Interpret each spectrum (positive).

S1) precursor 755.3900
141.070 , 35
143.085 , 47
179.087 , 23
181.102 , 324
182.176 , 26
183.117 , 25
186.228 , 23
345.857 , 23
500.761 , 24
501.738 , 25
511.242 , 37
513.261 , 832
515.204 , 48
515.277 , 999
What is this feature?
Formula candidates: C44H55N2O9+ (score 0.16, explains 79%). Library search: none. Eluted at 5.7 min.

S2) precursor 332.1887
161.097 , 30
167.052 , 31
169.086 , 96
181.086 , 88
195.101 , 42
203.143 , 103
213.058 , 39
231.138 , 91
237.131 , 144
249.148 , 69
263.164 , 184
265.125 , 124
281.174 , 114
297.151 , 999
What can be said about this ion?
Mass differences fit H2O + NH3 to 297.151. Best ion formula, uncertain: C16H30NO4S+. Estimated probability 0.51. Eluted at 4.1 min.

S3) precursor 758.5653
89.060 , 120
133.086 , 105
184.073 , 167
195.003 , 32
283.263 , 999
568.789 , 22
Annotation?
Likely CCCCCCCCCCCCCCCC(=O)OCCOCCOCCOCCOCCOCCOCCOCCOCCOCCOCCO or a close isomer (C38H76O13, [M+NH4]+). Estimated probability 0.74. Eluted at 5.7 min.
Possible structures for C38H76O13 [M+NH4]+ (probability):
CCCCCCCCCCCCCCCC(=O)OCCOCCOCCOCCOCCOCCOCCOCCOCCOCCOCCO, p=74%
not listed, p=26%

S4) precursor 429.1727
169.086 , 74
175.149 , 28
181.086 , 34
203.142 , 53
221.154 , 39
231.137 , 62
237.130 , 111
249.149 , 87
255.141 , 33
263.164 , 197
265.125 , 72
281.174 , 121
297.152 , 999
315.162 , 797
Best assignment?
Formula candidates: C24H29O5S+ (score 0.26, explains 96%). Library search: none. Eluted at 4.1 min.

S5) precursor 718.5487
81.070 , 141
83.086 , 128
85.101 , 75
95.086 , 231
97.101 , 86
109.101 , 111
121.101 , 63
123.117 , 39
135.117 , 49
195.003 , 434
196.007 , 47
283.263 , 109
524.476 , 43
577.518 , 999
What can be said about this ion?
Low-mass fragments fit 95.086 C7H11+, 83.086 C6H11+, 81.070 C6H9+. No confident formula. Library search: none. Eluted at 5.6 min.

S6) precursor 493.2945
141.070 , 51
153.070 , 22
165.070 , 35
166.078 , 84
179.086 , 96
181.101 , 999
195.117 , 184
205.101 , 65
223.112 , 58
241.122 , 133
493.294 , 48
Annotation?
Best ion formula, uncertain: C31H41O5+. Estimated probability 0.58. Eluted at 5.5 min.

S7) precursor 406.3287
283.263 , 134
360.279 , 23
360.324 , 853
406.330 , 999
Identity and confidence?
Mass differences fit CH2O2 to 360.324. Likely formula C23H45NO3 ([M+Na]+, ion C23H45NNaO3+). Estimated probability 0.74. Eluted at 5.8 min.
Possible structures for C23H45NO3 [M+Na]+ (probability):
Serinolamide A, CCCCCCCCCCCCCC=CCCC(=O)N(C)C(CO)COC, p=18%
11-(dodecanoylamino)undecanoic acid, CCCCCCCCCCCC(=O)NCCCCCCCCCCC(=O)O, p=3%
not listed, p=79%

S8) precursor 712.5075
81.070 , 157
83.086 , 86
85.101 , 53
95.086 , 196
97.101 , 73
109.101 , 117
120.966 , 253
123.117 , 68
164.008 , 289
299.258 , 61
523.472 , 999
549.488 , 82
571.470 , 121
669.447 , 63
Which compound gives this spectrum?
Low-mass fragments fit 109.101 C8H13+, 95.086 C7H11+, 81.070 C6H9+. No confident formula. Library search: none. Eluted at 7.7 min.

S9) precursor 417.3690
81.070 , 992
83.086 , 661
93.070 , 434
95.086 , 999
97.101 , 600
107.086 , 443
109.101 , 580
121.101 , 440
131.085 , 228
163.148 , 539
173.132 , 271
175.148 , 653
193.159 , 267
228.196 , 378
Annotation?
Low-mass fragments fit 95.086 C7H11+, 83.086 C6H11+, 81.070 C6H9+. Formula candidates: C23H49N2O4+ (score 0.67, explains 100%). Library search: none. Eluted at 5.8 min.

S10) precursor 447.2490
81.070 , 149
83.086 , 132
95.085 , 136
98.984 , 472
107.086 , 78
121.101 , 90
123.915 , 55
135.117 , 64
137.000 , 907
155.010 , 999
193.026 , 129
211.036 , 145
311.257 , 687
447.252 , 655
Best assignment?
Low-mass fragments fit 95.085 C7H11+, 83.086 C6H11+, 81.070 C6H9+. Formula candidates: C20H41NaO7P+ (score 0.22, explains 96%). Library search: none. Eluted at 4.9 min.

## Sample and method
Listed for the study as a whole: Pseudomonas, Bacillus
Mass spectrometer: Q Exactive
Time: 24 h
Medium: LB agar
Title: Pseud Bac timecourse 2
